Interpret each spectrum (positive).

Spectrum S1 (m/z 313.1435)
57.0702/8(C4H9+) 71.0856/5(C5H11+) 73.0285/4 81.0700/4 83.0856/2 85.1012/4 91.0543/100(C7H7+) 92.0576/5 95.0854/7(C7H11+) 109.1013/2 149.0234/44(C8H5O3+ (loss of C11H16O)) 248.9012/4 271.9159/2 273.0759/62
What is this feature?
[M+H]+ of C19H20O4; probably Benzyl butyl phthalate, CCCCOC(=O)c1ccccc1C(=O)OCc1ccccc1 or a near isomer. Class: Benzene and substituted derivatives. Elutes at 7.0 min.
Candidates for C19H20O4 [M+H]+, with the chance of each: Benzyl butyl phthalate, CCCCOC(=O)c1ccccc1C(=O)OCc1ccccc1 (23%) | none of these (77%)

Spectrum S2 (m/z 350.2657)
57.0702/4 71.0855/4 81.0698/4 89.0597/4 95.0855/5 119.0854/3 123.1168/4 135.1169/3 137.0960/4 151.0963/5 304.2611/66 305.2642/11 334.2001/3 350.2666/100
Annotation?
Neutral losses: CH2O2 to 304.2611. Low-mass fragments fit 137.0960 C9H13O+, 123.1168 C9H15+, 119.0854 C9H11+, 95.0855 C7H11+, 89.0597 C4H9O2+, 81.0698 C6H9+, 71.0855 C5H11+, 57.0702 C4H9+. Elutes at 7.4 min.

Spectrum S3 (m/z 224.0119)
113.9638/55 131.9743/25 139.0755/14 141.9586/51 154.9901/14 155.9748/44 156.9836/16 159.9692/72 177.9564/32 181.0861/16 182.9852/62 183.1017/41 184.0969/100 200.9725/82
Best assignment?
Likely iron adduct ion: FeC7H10N3O2+. Elutes at 7.0 min.

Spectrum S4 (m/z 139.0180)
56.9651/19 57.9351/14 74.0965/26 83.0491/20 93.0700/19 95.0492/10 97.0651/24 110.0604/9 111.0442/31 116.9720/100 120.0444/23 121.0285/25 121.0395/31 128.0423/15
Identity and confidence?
Unknown. Elutes at 7.3 min.

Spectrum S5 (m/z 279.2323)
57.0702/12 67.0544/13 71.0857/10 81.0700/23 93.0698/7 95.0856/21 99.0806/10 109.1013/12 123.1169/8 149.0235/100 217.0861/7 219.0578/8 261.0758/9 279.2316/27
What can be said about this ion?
Ion formula C18H31O2+; adduct and structure open. Elutes at 7.0 min.

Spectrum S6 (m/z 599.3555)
55.0545/2(C4H7+) 67.0544/10(C5H7+) 69.0700/6(C5H9+) 79.0543/3(C6H7+) 81.0700/17(C6H9+) 93.0699/9(C7H9+) 95.0856/13(C7H11+) 107.0856/3(C8H11+) 109.1011/5(C8H13+) 119.0854/3(C9H11+) 121.1007/2(C9H13+) 123.1170/3(C9H15+) 303.0873/3(C16H15O6+) 599.3563/100(C33H52NaO8+ precursor)
Best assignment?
Ion C33H52NaO8+, likely [M+Na]+ of C33H52O8; structure open. Class: Benzene and substituted derivatives. Another ion of the same compound would help confirm this. Elutes at 7.1 min.

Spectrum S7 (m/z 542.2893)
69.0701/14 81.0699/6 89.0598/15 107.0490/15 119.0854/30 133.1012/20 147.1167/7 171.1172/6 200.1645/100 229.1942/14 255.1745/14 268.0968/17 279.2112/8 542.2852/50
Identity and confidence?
Ranked ion formulas (unconfirmed): C26H44N3O7S+, score 0.47; C34H40NO5+, score 0.20. Low-mass fragments fit 171.1172 C13H15+, 147.1167 C11H15+, 133.1012 C10H13+, 119.0854 C9H11+, 107.0490 C7H7O+, 89.0598 C4H9O2+, 81.0699 C6H9+, 69.0701 C5H9+. Elutes at 6.9 min.

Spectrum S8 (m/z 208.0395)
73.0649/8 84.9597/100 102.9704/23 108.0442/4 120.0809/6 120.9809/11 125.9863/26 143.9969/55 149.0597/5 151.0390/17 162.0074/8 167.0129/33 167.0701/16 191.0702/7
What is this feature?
Likely calcium adduct ion: CaC7H10N3O2+. This scan alone may not settle the call. Elutes at 7.0 min.

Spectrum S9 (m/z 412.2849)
143.0857/8(C11H11+) 170.1177/15(C9H16NO2+) 182.1177/65(C10H16NO2+) 196.0970/9(C10H14NO3+) 213.1639/16(C16H21+ (loss of C10H17NO3)) 214.1075/100 215.1107/7 217.1951/9(C16H25+ (loss of C10H13NO3)) 224.1645/7(C13H22NO2+ (loss of C13H16O)) 225.1641/10(C17H21+ (loss of C9H17NO3)) 231.1744/9(C16H23O+ (loss of C10H15NO2)) 384.2896/10(C25H38NO2+ (loss of CO)) 394.2739/30(C26H36NO2+ (loss of H2O)) 412.2846/69(C26H38NO3+ precursor)
Which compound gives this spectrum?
Ion formula C26H38NO3+; adduct and structure open. Class: Prenol lipids. Elutes at 7.1 min.

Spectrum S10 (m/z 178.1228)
58.0654/13(C3H8N+ (loss of C8H8O)) 88.0216/6 91.0542/5(C7H7+ (loss of C4H9NO)) 119.0493/29(C8H7O+ (loss of C3H9N)) 133.0648/3(C9H9O+ (loss of C2H7N)) 136.0757/3(C8H10NO+ (loss of C3H6)) 137.0597/2 138.0548/3 147.0442/3 155.9747/3 160.0394/5 160.0757/3 161.0598/8 178.1227/100(C11H16NO+ precursor)
Identity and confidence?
Ion C11H16NO+, likely [M+H]+ of C11H15NO; structure open. Elutes at 7.4 min.

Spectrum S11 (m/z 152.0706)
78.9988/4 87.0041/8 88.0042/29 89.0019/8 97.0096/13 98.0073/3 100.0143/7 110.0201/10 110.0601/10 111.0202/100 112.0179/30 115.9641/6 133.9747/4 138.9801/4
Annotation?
Ion formula probably C8H10NO2+. Some main peaks are unassigned, so the spectrum may be mixed. Elutes at 7.2 min.

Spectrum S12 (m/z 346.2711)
81.0700/2(C6H9+) 95.0491/7(C6H7O+) 102.0914/3(C5H12NO+) 109.1014/8(C8H13+) 121.1016/2(C9H13+) 123.0441/5(C7H7O2+) 123.1170/6(C9H15+) 135.0809/2(C9H11O+) 155.0701/3 189.1632/3(C14H21+ (loss of C6H16NNaO2)) 302.1943/2 319.0610/2 329.2118/9 346.2721/100(C20H37NNaO2+ precursor)
Identity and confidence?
Ion formula probably C20H37NNaO2+. Class: Organonitrogen compounds. Another ion of the same compound would help confirm this. Elutes at 7.2 min.

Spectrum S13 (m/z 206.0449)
73.0649/5 115.9639/5 116.0528/9 135.0442/2 147.0805/4 149.0234/4(C8H5O3+ (loss of C2H3NO)) 156.9909/2 164.0339/6(C8H6NO3+ (loss of C2H2O)) 165.0545/3 165.0914/3 188.0344/73(C10H6NO3+ (loss of H2O)) 189.0377/4 191.1432/2 206.0449/100(C10H8NO4+ precursor)
Which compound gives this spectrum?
Ion formula probably C10H8NO4+. Elutes at 7.1 min.

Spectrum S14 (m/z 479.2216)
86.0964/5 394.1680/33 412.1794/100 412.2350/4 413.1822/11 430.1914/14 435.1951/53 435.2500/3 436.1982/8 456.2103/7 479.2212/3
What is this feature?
Ranked ion formulas (unconfirmed): C24H35N2O6S+, score 0.16. Low-mass fragments fit 86.0964 C5H12N+. Elutes at 7.3 min.

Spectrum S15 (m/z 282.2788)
57.0703/16(C4H9+) 69.0700/28(C5H9+) 71.0855/14(C5H11+) 81.0698/21(C6H9+) 83.0856/27(C6H11+ (loss of C12H25NO)) 95.0857/22(C7H11+ (loss of C11H25NO)) 97.1013/23(C7H13+ (loss of C11H23NO)) 111.1169/14(C8H15+ (loss of C10H21NO)) 121.1013/15(C9H13+ (loss of C9H23NO)) 135.1169/14(C10H15+ (loss of C8H21NO)) 242.0763/76 247.2417/14(C18H31+ (loss of H2O + NH3)) 265.2521/16(C18H33O+ (loss of NH3)) 282.2789/100(C18H36NO+ precursor)
What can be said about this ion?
Ion formula C18H36NO+; adduct and structure open. Class: Fatty Acyls. Elutes at 7.3 min.

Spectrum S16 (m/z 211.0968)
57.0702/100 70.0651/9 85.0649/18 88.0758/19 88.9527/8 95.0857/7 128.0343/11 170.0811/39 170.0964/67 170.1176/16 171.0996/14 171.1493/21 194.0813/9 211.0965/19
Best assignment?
Ion formula probably C11H15O4+. Some main peaks are unassigned, so the spectrum may be mixed. Elutes at 7.0 min.

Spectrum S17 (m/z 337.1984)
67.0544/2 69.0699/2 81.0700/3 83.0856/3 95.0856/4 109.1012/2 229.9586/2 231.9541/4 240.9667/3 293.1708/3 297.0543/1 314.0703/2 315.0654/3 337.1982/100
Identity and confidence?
Low-mass fragments fit 109.1012 C8H13+, 95.0856 C7H11+, 83.0856 C6H11+, 81.0700 C6H9+, 69.0699 C5H9+, 67.0544 C5H7+. Elutes at 7.4 min.

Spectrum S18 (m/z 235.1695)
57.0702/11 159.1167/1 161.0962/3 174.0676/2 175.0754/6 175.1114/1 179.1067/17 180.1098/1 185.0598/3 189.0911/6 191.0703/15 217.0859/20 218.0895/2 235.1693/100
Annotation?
Ion C15H23O2+, likely [M+H]+ of C15H22O2; structure open. Elutes at 7.2 min.

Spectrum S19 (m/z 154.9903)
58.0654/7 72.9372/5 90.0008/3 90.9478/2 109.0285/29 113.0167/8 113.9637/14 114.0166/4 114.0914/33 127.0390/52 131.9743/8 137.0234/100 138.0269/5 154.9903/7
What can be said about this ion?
Likely iron adduct ion: FeC4H7N2O+. This scan alone may not settle the call. Elutes at 7.2 min.

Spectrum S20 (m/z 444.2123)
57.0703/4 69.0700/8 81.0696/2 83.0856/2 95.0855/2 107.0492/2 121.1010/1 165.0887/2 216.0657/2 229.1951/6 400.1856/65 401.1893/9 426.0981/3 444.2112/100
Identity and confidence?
Low-mass fragments fit 69.0700 C5H9+, 57.0703 C4H9+. Elutes at 7.3 min.

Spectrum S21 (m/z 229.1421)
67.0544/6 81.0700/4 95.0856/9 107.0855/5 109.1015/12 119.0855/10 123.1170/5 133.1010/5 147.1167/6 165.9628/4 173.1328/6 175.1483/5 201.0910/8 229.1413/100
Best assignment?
Low-mass fragments fit 123.1170 C9H15+, 109.1015 C8H13+, 107.0855 C8H11+, 95.0856 C7H11+, 81.0700 C6H9+, 67.0544 C5H7+. Elutes at 7.1 min.

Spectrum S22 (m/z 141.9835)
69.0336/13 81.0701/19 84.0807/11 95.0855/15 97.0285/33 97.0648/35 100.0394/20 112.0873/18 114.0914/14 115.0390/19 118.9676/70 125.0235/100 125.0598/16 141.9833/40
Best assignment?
Unassigned. Elutes at 7.3 min.

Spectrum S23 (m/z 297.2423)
57.0702/23(C4H9+) 67.0544/24(C5H7+) 71.0856/49(C5H11+) 81.0699/46(C6H9+) 83.0856/20(C6H11+) 95.0855/42(C7H11+) 99.0805/46(C6H11O+ (loss of C12H22O2)) 109.1013/31(C8H13+ (loss of C10H20O3)) 121.1014/21(C9H13+ (loss of C9H20O3)) 135.1168/21(C10H15+ (loss of C8H18O3)) 147.1168/27(C11H15+ (loss of C7H18O3)) 256.2634/100 261.2215/24(C18H29O+ (loss of 2 H2O)) 279.2317/84(C18H31O2+ (loss of H2O))
Identity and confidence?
Ion formula C18H33O3+; adduct and structure open. Elutes at 7.0 min.

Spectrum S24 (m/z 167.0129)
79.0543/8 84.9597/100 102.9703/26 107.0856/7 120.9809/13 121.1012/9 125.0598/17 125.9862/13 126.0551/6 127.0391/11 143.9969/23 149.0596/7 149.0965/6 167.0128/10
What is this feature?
Reads as inorganic or metal-containing ion. Elutes at 7.4 min.

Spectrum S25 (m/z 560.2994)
95.0858/22(C7H11+) 107.0491/25(C7H7O+) 107.0856/23(C8H11+) 119.0857/34(C9H11+) 133.1012/96(C10H13+) 135.1172/21(C10H15+) 161.1322/21(C12H17+) 171.1167/24(C13H15+) 175.1481/21(C13H19+) 241.1951/24(C18H25+) 281.2268/49(C21H29+) 344.1132/21(C18H18NO6+) 542.2891/22(C34H40NO5+ (loss of H2O)) 560.3010/100(C34H42NO6+ precursor)
Identity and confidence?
Ion formula probably C34H42NO6+. Elutes at 7.0 min.

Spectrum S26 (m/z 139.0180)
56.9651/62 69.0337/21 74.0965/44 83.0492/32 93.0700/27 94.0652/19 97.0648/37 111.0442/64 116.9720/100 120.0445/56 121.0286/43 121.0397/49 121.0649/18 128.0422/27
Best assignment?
Likely calcium adduct ion: CaC4H7N2O+. This scan alone may not settle the call. Elutes at 6.9 min.

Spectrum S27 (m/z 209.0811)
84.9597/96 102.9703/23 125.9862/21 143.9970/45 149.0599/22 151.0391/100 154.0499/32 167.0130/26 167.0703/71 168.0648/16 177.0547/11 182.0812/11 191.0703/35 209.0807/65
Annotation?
Ion C11H13O4+, likely [M+H]+ of C11H12O4; structure open. Elutes at 7.0 min.

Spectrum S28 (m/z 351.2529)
69.0700/8(C5H9+) 81.0700/8(C6H9+) 95.0856/10(C7H11+) 107.0858/7(C8H11+) 109.1012/9(C8H13+) 119.0858/6(C9H11+) 135.0804/9(C9H11O+) 137.0963/14(C9H13O+) 173.1179/11(C9H17O3+ (loss of C12H18O)) 177.1275/15(C12H17O+ (loss of C9H18O3)) 209.1532/7(C13H21O2+ (loss of C8H14O2)) 319.2268/100(C20H31O3+ (loss of CH4O)) 320.2304/13 351.2530/21(C21H35O4+ precursor)
What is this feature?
Ion C21H35O4+, likely [M+H]+ of C21H34O4; structure open. Elutes at 6.9 min.

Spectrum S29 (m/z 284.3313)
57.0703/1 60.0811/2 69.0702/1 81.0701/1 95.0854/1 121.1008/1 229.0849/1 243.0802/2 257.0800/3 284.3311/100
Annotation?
Ion formula probably C19H42N+. Elutes at 7.1 min.

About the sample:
Species: Alternaria
Mass spectrometer: Q Exactive
Preparation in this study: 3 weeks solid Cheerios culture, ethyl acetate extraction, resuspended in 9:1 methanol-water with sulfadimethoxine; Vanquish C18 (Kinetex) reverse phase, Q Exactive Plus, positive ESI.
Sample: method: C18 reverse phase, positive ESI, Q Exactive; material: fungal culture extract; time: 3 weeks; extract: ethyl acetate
Dataset: Chemical and Genetic Fungal Diversity
